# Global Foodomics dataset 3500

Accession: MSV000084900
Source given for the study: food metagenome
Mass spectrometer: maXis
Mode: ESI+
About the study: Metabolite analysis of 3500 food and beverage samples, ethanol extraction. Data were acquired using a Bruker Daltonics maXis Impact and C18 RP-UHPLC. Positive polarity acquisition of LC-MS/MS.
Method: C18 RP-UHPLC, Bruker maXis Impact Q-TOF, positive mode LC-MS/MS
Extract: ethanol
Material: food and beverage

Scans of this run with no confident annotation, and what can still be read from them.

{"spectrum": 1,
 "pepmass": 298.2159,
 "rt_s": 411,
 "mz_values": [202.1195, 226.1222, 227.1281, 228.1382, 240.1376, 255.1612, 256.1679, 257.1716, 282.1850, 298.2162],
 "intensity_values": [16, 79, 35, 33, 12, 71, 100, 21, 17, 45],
 "label": ["", "C15H16NO+ (loss of C5H12)", "", "C15H18NO+ (loss of C5H10)", "C16H18NO+ (loss of C4H10)", "", "C17H22NO+ (loss of C3H6)", "", "C19H24NO+ (loss of CH4)", "C20H28NO+ precursor"]}
Call: Tentative composition C20H28NO+.
Candidates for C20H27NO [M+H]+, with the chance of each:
  14% 3-(diethylamino)-2-methyl-4-phenyl-6-propan-2-ylphenol, CCN(CC)c1c(-c2ccccc2)cc(C(C)C)c(O)c1C
  86% not listed

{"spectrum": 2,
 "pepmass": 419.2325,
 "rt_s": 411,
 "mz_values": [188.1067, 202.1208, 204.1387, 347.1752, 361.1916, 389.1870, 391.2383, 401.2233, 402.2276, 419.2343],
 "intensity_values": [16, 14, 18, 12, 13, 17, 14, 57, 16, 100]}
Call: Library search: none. Candidate ion formulas, none certain: C26H31N2O3+ (96% of fragment height); C23H32FN2O4+ (100% of fragment height). Top candidate: [M+H]+ of C26H30N2O3. Assuming C26H31N2O3+: assigned ions: 401.2233 C26H29N2O2+, 391.2383 C25H31N2O2+, 389.1870 C24H25N2O3+, 361.1916 C23H25N2O2+, 347.1752 C22H23N2O2+, 204.1387 C13H18NO+, 188.1067 C12H14NO+. Neutral losses: H2O to 401.2233, CO to 391.2383.

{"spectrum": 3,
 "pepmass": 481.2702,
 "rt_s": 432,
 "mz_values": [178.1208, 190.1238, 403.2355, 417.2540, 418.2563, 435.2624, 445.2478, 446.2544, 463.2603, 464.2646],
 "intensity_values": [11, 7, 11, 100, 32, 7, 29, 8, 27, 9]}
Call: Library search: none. Candidate ion formulas, none certain: C25H41N2O5S+ (100% of fragment height). Neutral losses: H2O to 463.2603, 2 H2O to 445.2478, CH2O2 + H2O to 417.2540.

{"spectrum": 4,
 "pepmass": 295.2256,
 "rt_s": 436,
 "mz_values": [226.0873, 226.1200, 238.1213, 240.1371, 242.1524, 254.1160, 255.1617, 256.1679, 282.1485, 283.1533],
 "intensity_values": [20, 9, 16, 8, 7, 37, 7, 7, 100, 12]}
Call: Composition C18H31O3+; not identified further. This scan alone may not settle the call. Much of the strong signal is not assigned to this ion.

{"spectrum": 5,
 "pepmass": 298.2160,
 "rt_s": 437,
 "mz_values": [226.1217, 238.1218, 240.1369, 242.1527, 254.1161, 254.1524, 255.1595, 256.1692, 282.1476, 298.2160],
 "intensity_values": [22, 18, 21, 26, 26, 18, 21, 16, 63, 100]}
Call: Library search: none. Formula: undetermined. Neutral losses: C3H6 to 256.1692, C4H8 to 242.1527.

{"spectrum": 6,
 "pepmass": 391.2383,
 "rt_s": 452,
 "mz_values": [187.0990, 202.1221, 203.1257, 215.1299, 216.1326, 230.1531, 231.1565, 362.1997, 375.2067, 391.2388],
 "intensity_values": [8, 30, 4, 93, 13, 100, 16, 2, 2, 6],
 "label": ["", "", "", "", "", "C15H20NO+ (loss of C10H11NO)", "", "", "", "C25H31N2O2+ precursor"]}
Call: Tentative composition C25H31N2O2+.

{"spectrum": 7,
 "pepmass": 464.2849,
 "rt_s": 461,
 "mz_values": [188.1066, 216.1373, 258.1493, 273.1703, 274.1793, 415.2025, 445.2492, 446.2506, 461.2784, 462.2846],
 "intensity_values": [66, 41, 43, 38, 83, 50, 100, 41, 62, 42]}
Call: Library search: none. Formula: undetermined.

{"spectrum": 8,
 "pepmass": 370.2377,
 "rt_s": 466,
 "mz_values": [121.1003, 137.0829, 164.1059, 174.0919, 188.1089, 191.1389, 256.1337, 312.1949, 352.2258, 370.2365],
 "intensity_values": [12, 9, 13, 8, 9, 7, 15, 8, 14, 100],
 "label": ["C9H13+", "", "C10H14NO+", "C11H12NO+ (loss of C12H20O2)", "", "", "C16H18NO2+ (loss of C7H14O)", "C20H26NO2+ (loss of C3H6O)", "C23H30NO2+ (loss of H2O)", "C23H32NO3+ precursor"]}
Call: Tentative composition C23H32NO3+.
